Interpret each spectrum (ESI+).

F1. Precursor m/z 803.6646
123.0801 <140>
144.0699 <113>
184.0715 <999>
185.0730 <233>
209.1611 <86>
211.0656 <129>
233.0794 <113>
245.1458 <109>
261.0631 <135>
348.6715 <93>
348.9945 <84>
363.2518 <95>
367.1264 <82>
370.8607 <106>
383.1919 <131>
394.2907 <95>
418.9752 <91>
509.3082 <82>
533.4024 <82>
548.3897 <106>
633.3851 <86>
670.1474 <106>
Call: Tentative composition C45H92N2O7P+. Retention time: 6.1 min.

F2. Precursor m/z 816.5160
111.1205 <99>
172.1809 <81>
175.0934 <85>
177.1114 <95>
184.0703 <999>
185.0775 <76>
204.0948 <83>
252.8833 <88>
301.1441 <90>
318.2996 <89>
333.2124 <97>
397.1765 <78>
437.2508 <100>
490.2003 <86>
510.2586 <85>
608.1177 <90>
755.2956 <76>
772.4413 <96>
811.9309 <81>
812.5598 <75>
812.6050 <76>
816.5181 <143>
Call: Tentative composition C46H75NO9P+. Retention time: 6.6 min.

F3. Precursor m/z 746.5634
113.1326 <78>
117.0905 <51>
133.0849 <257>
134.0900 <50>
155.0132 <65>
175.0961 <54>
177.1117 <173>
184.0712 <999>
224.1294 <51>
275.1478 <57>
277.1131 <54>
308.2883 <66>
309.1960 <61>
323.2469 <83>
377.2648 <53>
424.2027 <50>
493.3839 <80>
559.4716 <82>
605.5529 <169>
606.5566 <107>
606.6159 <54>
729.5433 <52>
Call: Tentative composition C41H81NO8P+. Retention time: 6.9 min.

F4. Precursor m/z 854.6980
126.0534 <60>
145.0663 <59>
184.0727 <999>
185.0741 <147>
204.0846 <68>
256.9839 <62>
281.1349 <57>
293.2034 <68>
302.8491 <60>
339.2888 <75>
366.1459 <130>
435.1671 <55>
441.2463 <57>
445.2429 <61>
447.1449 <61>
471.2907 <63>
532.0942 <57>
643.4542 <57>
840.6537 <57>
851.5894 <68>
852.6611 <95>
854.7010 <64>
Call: Tentative composition C50H97NO7P+. Retention time: 8.1 min.
Peak assignments: 339.2888: C21H39O3+; 854.7010: C50H97NO7P+ (precursor)

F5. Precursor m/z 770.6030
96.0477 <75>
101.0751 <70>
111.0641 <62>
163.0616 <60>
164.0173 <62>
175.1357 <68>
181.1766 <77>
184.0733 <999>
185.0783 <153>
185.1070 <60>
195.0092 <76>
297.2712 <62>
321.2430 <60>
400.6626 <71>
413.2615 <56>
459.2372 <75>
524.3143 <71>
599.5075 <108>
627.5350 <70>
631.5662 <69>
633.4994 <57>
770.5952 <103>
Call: Tentative composition C44H85NO7P+. Retention time: 8.5 min.
Peak assignments: 321.2430: C20H33O3+; 627.5350: C41H71O4+; 631.5662: C41H75O4+

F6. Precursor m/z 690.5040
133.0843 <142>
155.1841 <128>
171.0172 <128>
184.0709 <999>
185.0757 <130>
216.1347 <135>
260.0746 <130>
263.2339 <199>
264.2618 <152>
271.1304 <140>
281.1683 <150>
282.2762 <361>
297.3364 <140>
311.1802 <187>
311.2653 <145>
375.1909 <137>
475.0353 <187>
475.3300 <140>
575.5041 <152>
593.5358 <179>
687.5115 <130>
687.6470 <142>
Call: Tentative composition C37H73NO8P+. Retention time: 8.6 min.

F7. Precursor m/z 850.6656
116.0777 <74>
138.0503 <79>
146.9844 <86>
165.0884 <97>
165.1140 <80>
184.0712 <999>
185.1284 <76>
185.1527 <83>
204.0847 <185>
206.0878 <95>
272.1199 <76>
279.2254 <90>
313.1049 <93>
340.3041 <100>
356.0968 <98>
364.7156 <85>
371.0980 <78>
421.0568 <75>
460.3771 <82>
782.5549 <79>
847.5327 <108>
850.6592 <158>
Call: Tentative composition C50H93NO7P+. Retention time: 8.9 min.

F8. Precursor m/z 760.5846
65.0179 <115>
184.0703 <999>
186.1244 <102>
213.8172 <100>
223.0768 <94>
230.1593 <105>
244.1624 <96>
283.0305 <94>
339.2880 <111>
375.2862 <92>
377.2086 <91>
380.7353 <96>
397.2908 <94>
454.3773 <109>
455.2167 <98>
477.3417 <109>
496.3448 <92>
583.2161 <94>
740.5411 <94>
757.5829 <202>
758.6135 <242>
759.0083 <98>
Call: Ion formula C42H83NO8P+; adduct and structure open. Retention time: 11.6 min.

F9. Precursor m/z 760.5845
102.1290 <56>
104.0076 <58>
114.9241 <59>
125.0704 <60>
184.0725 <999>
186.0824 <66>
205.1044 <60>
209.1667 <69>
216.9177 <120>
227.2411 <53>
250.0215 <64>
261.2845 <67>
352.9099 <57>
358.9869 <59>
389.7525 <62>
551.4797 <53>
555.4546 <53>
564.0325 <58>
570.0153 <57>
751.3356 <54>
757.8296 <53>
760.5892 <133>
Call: Likely the lipid PC 34:1 (C42H82NO8P, [M+H]+). Retention time: 13.0 min.
Peak assignments: 551.4797: C31H68O5P+; 555.4546: C33H64O4P+; 760.5892: C42H83NO8P+ (precursor)

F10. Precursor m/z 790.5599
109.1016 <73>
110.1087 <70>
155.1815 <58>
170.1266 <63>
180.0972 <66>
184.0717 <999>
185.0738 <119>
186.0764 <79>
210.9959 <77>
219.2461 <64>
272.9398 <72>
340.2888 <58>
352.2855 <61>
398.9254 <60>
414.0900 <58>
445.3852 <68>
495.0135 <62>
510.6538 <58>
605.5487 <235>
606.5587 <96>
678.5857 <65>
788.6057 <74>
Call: Tentative composition C42H81NO10P+. Retention time: 13.3 min.

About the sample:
Mass spectrometer: maXis
Run type: blank
Study: Rapid Response CF94
Accession: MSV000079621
